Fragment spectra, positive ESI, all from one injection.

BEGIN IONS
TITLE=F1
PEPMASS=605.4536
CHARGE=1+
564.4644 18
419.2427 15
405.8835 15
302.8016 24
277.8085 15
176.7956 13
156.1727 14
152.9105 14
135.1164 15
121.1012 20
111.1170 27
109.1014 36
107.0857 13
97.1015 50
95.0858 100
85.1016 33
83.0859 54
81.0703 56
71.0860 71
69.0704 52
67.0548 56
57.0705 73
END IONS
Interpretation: Best ion formula, uncertain: C35H66KO5+. The spectrum may be mixed. Eluted at 810 s. CE 30.
Annotated peaks: m/z 57.0705 C4H9+; m/z 67.0548 C5H7+; m/z 69.0704 C5H9+; m/z 71.0860 C5H11+; m/z 81.0703 C6H9+; m/z 83.0859 C6H11+; m/z 85.1016 C6H13+; m/z 95.0858 C7H11+; m/z 97.1015 C7H13+; m/z 107.0857 C8H11+; m/z 109.1014 C8H13+; m/z 111.1170 C8H15+; m/z 121.1012 C9H13+; m/z 135.1164 C10H15+

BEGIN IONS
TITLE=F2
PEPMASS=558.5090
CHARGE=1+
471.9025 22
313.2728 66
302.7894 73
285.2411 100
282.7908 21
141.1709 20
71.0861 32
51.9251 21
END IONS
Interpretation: Best ion formula, uncertain: C33H68NO5+. Eluted at 806 s. CE 30.

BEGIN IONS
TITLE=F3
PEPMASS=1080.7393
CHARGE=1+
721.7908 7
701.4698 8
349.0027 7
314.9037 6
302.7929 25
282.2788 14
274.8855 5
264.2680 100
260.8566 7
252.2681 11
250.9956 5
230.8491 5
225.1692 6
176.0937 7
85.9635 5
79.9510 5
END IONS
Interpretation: Best ion formula, uncertain: C56H106NO18+. Eluted at 811 s. CE 30.

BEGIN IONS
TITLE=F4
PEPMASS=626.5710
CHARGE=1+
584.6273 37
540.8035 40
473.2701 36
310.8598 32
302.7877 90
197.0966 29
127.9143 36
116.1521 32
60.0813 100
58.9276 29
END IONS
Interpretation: Best ion formula, uncertain: C38H76NO5+. Much of the strong signal is not assigned to this ion. Eluted at 813 s. CE 30.

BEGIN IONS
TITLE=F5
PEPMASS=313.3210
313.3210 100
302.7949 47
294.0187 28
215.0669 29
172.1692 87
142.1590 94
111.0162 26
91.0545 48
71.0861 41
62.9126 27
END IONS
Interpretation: Best ion formula, uncertain: C19H41N2O+. Confidence 0.62. Eluted at 804 s. CE 30.
Annotated peaks: m/z 71.0861 C5H11+; m/z 91.0545 C7H7+; m/z 142.1590 C9H20N+; m/z 172.1692 C10H22NO+; m/z 313.3210 precursor

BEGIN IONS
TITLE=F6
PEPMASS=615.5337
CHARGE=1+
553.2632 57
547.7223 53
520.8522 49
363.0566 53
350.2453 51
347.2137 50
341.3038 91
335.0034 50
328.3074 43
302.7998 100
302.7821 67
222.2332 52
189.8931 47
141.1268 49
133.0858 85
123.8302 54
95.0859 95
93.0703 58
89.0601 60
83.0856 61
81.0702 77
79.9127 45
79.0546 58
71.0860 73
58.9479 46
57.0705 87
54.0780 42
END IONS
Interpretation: Best ion formula, uncertain: C40H71O4+. Eluted at 805 s. CE 30.

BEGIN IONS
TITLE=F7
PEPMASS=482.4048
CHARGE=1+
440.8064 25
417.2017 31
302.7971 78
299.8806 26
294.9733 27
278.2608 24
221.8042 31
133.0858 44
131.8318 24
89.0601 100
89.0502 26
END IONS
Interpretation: Formula: undetermined. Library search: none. Eluted at 804 s. CE 30.

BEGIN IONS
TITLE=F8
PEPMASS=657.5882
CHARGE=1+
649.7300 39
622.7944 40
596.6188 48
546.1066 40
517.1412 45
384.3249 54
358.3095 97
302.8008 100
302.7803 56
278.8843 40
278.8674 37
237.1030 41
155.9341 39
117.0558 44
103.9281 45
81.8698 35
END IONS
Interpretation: Reads as inorganic or metal-containing ion. Confidence 0.65. Eluted at 804 s. CE 30.

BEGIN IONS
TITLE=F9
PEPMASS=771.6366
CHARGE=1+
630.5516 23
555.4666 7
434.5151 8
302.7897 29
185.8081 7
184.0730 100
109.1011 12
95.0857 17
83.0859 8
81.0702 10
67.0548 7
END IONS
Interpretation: Formula: undetermined. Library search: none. The spectrum may be mixed. Eluted at 803 s. CE 30.

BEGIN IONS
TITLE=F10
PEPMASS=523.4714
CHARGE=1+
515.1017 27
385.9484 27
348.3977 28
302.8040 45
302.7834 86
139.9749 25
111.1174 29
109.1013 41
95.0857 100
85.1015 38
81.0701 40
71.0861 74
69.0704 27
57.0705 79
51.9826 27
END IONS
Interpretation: Best ion formula, uncertain: C33H63O4+. Eluted at 806 s. CE 30.
Annotated peaks: m/z 57.0705 C4H9+; m/z 69.0704 C5H9+; m/z 71.0861 C5H11+; m/z 81.0701 C6H9+; m/z 85.1015 C6H13+; m/z 95.0857 C7H11+; m/z 109.1013 C8H13+; m/z 111.1174 C8H15+

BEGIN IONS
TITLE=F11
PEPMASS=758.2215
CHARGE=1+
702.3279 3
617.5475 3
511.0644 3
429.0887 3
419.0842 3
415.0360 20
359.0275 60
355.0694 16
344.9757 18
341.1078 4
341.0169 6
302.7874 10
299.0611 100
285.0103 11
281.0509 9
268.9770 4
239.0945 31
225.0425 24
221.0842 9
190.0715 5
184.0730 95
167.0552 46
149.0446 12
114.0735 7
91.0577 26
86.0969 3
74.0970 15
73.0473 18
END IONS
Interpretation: Reads as siloxane background ion. Confidence 0.95. Eluted at 806 s. CE 30.

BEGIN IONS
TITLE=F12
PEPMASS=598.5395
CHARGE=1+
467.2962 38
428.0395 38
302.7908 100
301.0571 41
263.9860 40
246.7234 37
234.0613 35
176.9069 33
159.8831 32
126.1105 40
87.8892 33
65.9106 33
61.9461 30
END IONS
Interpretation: Reads as inorganic or metal-containing ion. Confidence 0.65. Eluted at 812 s. CE 30.

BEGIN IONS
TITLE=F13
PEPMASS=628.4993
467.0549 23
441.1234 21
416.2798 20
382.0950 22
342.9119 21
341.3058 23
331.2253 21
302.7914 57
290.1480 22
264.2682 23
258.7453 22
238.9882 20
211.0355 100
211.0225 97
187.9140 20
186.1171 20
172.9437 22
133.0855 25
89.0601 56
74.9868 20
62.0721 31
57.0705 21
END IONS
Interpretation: Formula: undetermined. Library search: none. Eluted at 804 s. CE 30.

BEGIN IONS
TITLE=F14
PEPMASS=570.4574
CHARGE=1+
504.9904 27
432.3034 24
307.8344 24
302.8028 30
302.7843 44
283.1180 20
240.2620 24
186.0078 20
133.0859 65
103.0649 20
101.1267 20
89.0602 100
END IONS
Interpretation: Formula: undetermined. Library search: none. Eluted at 811 s. CE 30.

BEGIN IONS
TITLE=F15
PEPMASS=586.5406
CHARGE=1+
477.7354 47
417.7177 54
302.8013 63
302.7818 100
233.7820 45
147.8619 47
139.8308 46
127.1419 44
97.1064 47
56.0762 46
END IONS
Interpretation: Reads as inorganic or metal-containing ion. Confidence 0.65. Eluted at 807 s. CE 30.

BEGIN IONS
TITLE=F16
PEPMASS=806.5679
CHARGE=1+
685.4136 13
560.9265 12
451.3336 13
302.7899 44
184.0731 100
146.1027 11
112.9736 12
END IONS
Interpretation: Ion C46H81NO8P+, likely [M+H]+ of C46H80NO8P; structure open. Likely class: Glycerophospholipids. Confidence 0.75. Eluted at 808 s. CE 30.
Annotated peaks: m/z 184.0731 C5H15NO4P+; m/z 451.3336 C27H48O3P+

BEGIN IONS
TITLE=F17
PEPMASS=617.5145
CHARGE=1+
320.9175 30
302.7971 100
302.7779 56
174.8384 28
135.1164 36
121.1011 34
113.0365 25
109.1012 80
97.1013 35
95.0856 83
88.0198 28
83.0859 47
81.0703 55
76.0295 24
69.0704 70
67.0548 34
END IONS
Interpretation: Formula: undetermined. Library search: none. Eluted at 813 s. CE 30.

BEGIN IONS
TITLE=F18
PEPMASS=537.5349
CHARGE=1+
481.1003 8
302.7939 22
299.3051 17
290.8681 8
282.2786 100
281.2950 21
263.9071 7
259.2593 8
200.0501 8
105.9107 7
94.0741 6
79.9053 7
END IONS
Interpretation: Ion C34H69N2O2+, likely [M+H]+ of C34H68N2O2; structure open. Eluted at 811 s. CE 30.

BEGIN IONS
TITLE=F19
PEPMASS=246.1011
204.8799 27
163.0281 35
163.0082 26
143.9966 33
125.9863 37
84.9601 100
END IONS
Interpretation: Likely calcium adduct ion: CaC9H20NO4+. Confidence 0.51. Eluted at 813 s. CE 30.

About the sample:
Acquired on: Thermo Q Exactive HF-X Orbitrap
Run details: method: data-dependent MS2, positive mode; run type: pooled QC; material: Hep3B Cells; chromatography: Reversed phase; Thermo Accucore C30 (150 x 2.1mm,2.6um)
Study: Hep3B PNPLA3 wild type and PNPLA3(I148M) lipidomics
